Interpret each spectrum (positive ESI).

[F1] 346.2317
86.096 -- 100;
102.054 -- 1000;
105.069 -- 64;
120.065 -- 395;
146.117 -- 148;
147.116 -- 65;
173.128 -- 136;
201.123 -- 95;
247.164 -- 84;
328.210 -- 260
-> Small ions: 173.128 C8H17N2O2+, 147.116 C11H15+, 146.117 C7H16NO2+, 120.065 C4H10NO3+, 105.069 C8H9+, 102.054 C4H8NO2+, 86.096 C5H12N+. Ranked ion formulas (unconfirmed): C16H32N3O5+, score 0.17. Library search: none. tR 231 s.

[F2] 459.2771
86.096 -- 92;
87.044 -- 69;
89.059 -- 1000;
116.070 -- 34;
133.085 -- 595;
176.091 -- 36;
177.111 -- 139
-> [M+H]+ of C20H42O11, probably decaethylene glycol, OCCOCCOCCOCCOCCOCCOCCOCCOCCOCCO. Confidence 0.76. tR 233 s.
Peaks: m/z 177.111 C8H17O4+ (*CCOCCOCCOCCO); m/z 133.085 C6H13O3+ (*CCOCCOCCO); m/z 89.059 C4H9O2+ (*CCOCCO); m/z 87.044 C4H7O2+
Possible structures for C20H42O11 [M+H]+ (probability): decaethylene glycol, OCCOCCOCCOCCOCCOCCOCCOCCOCCOCCO, p=0.76; something else, p=0.24

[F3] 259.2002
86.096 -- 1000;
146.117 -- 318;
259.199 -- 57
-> [M+H]+ of C13H26N2O3; a weak lead is Leu-leu-ome, COC(=O)C(CC(C)C)NC(=O)C(N)CC(C)C or something close to it. Class: Carboxylic acids and derivatives. Confidence 0.52. tR 238 s.
Peaks: m/z 259.199 precursor; m/z 146.117 C7H16NO2+; m/z 86.096 C5H12N+
Possible structures for C13H26N2O3 [M+H]+ (probability): Leu-leu-ome, COC(=O)C(CC(C)C)NC(=O)C(N)CC(C)C, p=0.52; something else, p=0.48

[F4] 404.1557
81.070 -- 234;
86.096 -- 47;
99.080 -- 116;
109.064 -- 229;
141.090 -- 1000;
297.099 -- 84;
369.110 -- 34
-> Small ions: 141.090 C8H13O2+, 109.064 C7H9O+, 99.080 C6H11O+, 81.070 C6H9+. Ranked ion formulas (unconfirmed): C17H27ClN3O6+, score 0.12. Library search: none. tR 239 s.

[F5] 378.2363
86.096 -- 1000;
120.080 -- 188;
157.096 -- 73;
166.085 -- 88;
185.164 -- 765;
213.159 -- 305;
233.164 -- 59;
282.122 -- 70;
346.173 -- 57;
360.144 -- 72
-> [M+H]+ of C20H31N3O4; a weak lead is Ile-Val-Phe, CCC(C)C(N)C(=O)NC(C(=O)NC(Cc1ccccc1)C(=O)O)C(C)C or something close to it. Confidence 0.52. tR 245 s.
Peaks: m/z 233.164 C14H21N2O+; m/z 213.159 C11H21N2O2+; m/z 185.164 C10H21N2O+; m/z 166.085 C9H12NO2+; m/z 157.096 C7H13N2O2+; m/z 120.080 C8H10N+; m/z 86.096 C5H12N+
Possible structures for C20H31N3O4 [M+H]+ (probability): Ile-Val-Phe, CCC(C)C(N)C(=O)NC(C(=O)NC(Cc1ccccc1)C(=O)O)C(C)C, p=0.12; Leu-Val-Phe, CC(C)CC(N)C(=O)NC(C(=O)NC(Cc1ccccc1)C(=O)O)C(C)C, p=0.10; Val-Leu-Phe, CC(C)CC(NC(=O)C(N)C(C)C)C(=O)NC(Cc1ccccc1)C(=O)O, p=0.07; Val-Ile-Phe, CCC(C)C(NC(=O)C(N)C(C)C)C(=O)NC(Cc1ccccc1)C(=O)O, p=0.06; something else, p=0.65

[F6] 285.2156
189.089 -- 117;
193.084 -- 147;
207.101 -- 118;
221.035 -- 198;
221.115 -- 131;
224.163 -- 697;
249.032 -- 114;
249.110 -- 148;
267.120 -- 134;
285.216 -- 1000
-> Ranked ion formulas (unconfirmed): C15H29N2O3+, score 0.64. Top candidate: [M+H]+ of C15H28N2O3. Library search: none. tR 246 s.

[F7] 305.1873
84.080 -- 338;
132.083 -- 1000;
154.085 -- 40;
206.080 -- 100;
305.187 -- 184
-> Small ions: 84.080 C5H10N+. Commonly read as 84.080 (lysine or pipecolate immonium), though other structures fit. Ranked ion formulas (unconfirmed): C14H29N2O3S+, score 0.31. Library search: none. tR 248 s.

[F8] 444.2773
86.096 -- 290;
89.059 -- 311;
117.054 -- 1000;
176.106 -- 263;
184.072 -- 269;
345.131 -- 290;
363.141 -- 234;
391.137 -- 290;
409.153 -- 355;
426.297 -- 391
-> Small ions: 117.054 C5H9O3+, 89.059 C4H9O2+, 86.096 C5H12N+. Commonly read as 89.059 (polyethylene glycol unit), though other structures fit. Formula: undetermined. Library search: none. tR 251 s.

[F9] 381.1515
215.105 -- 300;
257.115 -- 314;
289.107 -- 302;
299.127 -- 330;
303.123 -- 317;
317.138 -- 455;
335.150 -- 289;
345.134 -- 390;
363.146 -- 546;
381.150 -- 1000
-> Composition C19H25O8+; not identified further. This scan alone may not settle the call. tR 254 s.

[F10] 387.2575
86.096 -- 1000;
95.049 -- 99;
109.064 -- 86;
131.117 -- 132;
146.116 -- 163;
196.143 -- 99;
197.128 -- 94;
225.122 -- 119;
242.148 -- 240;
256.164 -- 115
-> Tentative composition C18H35N4O5+. Confidence 0.57. tR 255 s.
Peaks: m/z 256.164 C12H22N3O3+; m/z 242.148 C11H20N3O3+; m/z 225.122 C11H17N2O3+; m/z 197.128 C10H17N2O2+; m/z 196.143 C10H18N3O+; m/z 146.116 C7H16NO2+; m/z 131.117 C6H15N2O+; m/z 109.064 C7H9O+; m/z 95.049 C6H7O+; m/z 86.096 C5H12N+

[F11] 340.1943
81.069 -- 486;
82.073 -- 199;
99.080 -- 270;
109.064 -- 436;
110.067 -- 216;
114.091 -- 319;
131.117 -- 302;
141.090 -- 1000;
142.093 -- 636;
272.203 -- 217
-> Small ions: 141.090 C8H13O2+, 131.117 C6H15N2O+, 114.091 C6H12NO+, 109.064 C7H9O+, 99.080 C6H11O+, 81.069 C6H9+. Formula: undetermined. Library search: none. tR 256 s.

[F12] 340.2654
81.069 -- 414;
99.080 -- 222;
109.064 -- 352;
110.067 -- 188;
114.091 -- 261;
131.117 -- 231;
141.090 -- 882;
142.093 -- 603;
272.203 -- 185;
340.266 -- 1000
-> Tentative composition C19H35N2O3+. The selected precursor is its M+1 isotope peak. Confidence 0.75. tR 256 s.

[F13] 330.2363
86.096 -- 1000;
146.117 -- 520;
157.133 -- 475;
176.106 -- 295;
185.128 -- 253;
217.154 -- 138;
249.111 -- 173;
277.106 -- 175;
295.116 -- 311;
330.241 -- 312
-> C16H32N3O4+; most likely C16H31N3O4 as [M+H]+. No structure assigned. Class: Polypeptides. This scan alone may not settle the call. Confidence 0.90. tR 258 s.
Peaks: m/z 217.154 C10H21N2O3+; m/z 185.128 C9H17N2O2+; m/z 176.106 C11H14NO+; m/z 157.133 C8H17N2O+; m/z 146.117 C7H16NO2+; m/z 86.096 C5H12N+

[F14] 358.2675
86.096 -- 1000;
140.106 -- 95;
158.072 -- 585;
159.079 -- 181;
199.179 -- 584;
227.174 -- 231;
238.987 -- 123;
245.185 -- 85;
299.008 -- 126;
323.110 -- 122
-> C18H36N3O4+; most likely C18H35N3O4 as [M+H]+. No structure assigned. This scan alone may not settle the call. Confidence 0.91. tR 262 s.
Peaks: m/z 245.185 C12H25N2O3+; m/z 227.174 C12H23N2O2+; m/z 199.179 C11H23N2O+; m/z 159.079 C11H11O+; m/z 158.072 C11H10O+•; m/z 140.106 C8H14NO+; m/z 86.096 C5H12N+
Possible structures for C18H35N3O4 [M+H]+ (probability): Leu-leu-leu, CC(C)CC(N)C(=O)NC(CC(C)C)C(=O)NC(CC(C)C)C(=O)O, p=0.13; Ile-Ile-Ile, CCC(C)C(N)C(=O)NC(C(=O)NC(C(=O)O)C(C)CC)C(C)CC, p=0.03; something else, p=0.84

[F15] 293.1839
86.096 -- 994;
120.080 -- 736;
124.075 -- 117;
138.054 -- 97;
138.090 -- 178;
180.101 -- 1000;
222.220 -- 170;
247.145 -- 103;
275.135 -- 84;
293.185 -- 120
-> [M+H]+ of C16H24N2O3; a weak lead is COC(=O)C(Cc1ccccc1)NC(=O)C(N)CC(C)C or something close to it. Class: Carboxylic acids and derivatives. Confidence 0.52. tR 267 s.
Peaks: m/z 293.185 precursor; m/z 180.101 C10H14NO2+; m/z 138.090 C8H12NO+; m/z 138.054 C7H8NO2+; m/z 124.075 C7H10NO+; m/z 120.080 C8H10N+; m/z 86.096 C5H12N+
Possible structures for C16H24N2O3 [M+H]+ (probability): COC(=O)C(Cc1ccccc1)NC(=O)C(N)CC(C)C, p=0.39; something else, p=0.61

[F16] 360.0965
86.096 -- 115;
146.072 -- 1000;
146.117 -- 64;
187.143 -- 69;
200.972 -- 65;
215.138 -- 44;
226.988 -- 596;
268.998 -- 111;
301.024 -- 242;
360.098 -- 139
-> Neutral losses: C3H9N to 301.024. Small ions: 146.117 C7H16NO2+, 86.096 C5H12N+. Formula: undetermined. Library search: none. tR 269 s.

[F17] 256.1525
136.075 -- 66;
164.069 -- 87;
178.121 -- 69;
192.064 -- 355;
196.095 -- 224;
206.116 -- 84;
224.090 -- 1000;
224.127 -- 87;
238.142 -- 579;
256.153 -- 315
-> Tentative composition C13H22NO4+. Another ion of the same compound would help confirm this. Much of the strong signal is not assigned to this ion. tR 271 s.

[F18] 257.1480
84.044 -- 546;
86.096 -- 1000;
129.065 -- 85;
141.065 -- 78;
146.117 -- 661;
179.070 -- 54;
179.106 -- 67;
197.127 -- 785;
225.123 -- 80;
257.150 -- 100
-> C12H21N2O4+; most likely C12H20N2O4 as [M+H]+. No structure assigned. Confidence 0.82. tR 277 s.
Peaks: m/z 257.150 precursor; m/z 225.123 C11H17N2O3+; m/z 197.127 C10H17N2O2+; m/z 179.106 C11H15O2+; m/z 179.070 C10H11O3+; m/z 146.117 C7H16NO2+; m/z 141.065 C6H9N2O2+; m/z 129.065 C5H9N2O2+; m/z 86.096 C5H12N+; m/z 84.044 C4H6NO+

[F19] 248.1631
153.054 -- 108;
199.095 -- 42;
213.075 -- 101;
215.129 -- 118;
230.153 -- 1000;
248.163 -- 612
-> C15H22NO2+; most likely C15H21NO2 as [M+H]+. No structure assigned. Confidence 0.80. tR 277 s.
Peaks: m/z 248.163 precursor; m/z 230.153 C15H20NO+; m/z 215.129 C14H17NO+•

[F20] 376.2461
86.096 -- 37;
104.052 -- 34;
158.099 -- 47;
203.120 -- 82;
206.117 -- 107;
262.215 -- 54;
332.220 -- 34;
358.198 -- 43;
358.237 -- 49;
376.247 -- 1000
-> Tentative composition C22H34NO4+. Confidence 0.85. tR 278 s.
Peaks: m/z 376.247 precursor; m/z 332.220 C20H30NO3+; m/z 262.215 C17H28NO+; m/z 206.117 C12H16NO2+; m/z 86.096 C5H12N+

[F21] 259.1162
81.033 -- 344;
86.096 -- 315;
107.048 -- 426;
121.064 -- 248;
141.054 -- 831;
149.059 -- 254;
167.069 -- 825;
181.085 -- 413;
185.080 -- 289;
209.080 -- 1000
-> Small ions: 167.069 C9H11O3+, 141.054 C7H9O3+, 121.064 C8H9O+, 107.048 C7H7O+, 86.096 C5H12N+, 81.033 C5H5O+. Commonly read as 86.096 (leucine or isoleucine immonium), though other structures fit. Formula: undetermined. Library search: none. tR 278 s.

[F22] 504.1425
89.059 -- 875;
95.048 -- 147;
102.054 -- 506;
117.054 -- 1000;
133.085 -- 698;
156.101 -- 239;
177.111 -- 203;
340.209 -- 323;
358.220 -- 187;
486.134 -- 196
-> Small ions: 156.101 C8H14NO2+, 133.085 C6H13O3+, 117.054 C5H9O3+, 102.054 C4H8NO2+, 95.048 C6H7O+, 89.059 C4H9O2+. Commonly read as 133.085 (polyethylene glycol unit), 89.059 (polyethylene glycol unit), though other structures fit. Formula: undetermined. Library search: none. tR 280 s.

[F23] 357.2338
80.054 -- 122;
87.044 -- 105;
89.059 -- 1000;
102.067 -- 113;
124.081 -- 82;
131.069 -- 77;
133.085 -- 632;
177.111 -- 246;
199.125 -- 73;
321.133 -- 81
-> Small ions: 133.085 C6H13O3+, 131.069 C6H11O3+, 89.059 C4H9O2+, 87.044 C4H7O2+. Commonly read as 133.085 (polyethylene glycol unit), 89.059 (polyethylene glycol unit), though other structures fit. Formula: undetermined. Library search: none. tR 282 s.

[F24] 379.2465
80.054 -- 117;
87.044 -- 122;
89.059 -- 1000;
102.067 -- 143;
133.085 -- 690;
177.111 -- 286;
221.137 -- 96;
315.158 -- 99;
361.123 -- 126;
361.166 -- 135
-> Tentative composition C22H35O5+. Confidence 0.76. tR 290 s.
Peaks: m/z 87.044 C4H7O2+

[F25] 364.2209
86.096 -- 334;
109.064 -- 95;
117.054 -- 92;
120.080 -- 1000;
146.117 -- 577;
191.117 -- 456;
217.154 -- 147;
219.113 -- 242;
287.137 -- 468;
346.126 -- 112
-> C19H30N3O4+; most likely C19H29N3O4 as [M+H]+. No structure assigned. Confidence 0.90. tR 292 s.
Peaks: m/z 287.137 C16H19N2O3+; m/z 217.154 C10H21N2O3+; m/z 191.117 C11H15N2O+; m/z 146.117 C7H16NO2+; m/z 120.080 C8H10N+; m/z 117.054 C5H9O3+; m/z 109.064 C7H9O+; m/z 86.096 C5H12N+
Possible structures for C19H29N3O4 [M+H]+ (probability): COC(=O)C(CC(C)C)NC(=O)C(Cc1ccccc1)NC(=O)C(C)N (in silico), p=0.14; something else, p=0.86

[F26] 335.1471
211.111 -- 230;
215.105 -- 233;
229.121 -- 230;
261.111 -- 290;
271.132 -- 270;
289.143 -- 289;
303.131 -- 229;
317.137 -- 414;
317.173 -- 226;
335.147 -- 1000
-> C18H23O6+; most likely C18H22O6 as [M+H]+. No structure assigned. Confidence 0.83. tR 296 s.
Peaks: m/z 335.147 precursor; m/z 317.137 C18H21O5+; m/z 271.132 C17H19O3+; m/z 261.111 C15H17O4+; m/z 229.121 C15H17O2+; m/z 215.105 C14H15O2+; m/z 211.111 C15H15O+

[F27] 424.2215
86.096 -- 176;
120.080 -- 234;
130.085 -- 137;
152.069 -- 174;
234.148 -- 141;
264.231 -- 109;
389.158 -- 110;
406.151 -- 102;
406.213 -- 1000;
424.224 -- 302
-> Tentative composition C23H35ClNO4+. This scan alone may not settle the call. tR 297 s.

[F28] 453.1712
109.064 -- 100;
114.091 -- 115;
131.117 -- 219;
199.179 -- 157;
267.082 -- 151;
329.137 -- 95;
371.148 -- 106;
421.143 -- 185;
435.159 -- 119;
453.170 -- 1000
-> Small ions: 131.117 C6H15N2O+, 114.091 C6H12NO+, 109.064 C7H9O+. Formula: undetermined. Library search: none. tR 298 s.

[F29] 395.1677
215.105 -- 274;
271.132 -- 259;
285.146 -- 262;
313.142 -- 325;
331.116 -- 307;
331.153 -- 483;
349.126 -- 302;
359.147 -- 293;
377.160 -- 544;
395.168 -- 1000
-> C20H27O8+; most likely C20H26O8 as [M+H]+. No structure assigned. Class: Prenol lipids. Confidence 0.91. tR 299 s.
Peaks: m/z 395.168 precursor; m/z 359.147 C20H23O6+; m/z 349.126 C18H21O7+; m/z 331.116 C18H19O6+; m/z 313.142 C19H21O4+; m/z 285.146 C18H21O3+; m/z 271.132 C17H19O3+; m/z 215.105 C14H15O2+

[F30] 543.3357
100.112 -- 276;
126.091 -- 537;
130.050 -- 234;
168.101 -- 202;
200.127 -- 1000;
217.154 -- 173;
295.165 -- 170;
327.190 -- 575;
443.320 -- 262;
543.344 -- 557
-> Small ions: 168.101 C9H14NO2+, 126.091 C7H12NO+, 100.112 C6H14N+. Formula: undetermined. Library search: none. tR 309 s.

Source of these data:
Source given for the study: environmental samples
Acquired on: Q Exactive
Material: seawater dissolved organic matter
Extract: PPL solid-phase extraction
Setting: BEAST 2018 mesocosm experiment
Bloom: 3
Study: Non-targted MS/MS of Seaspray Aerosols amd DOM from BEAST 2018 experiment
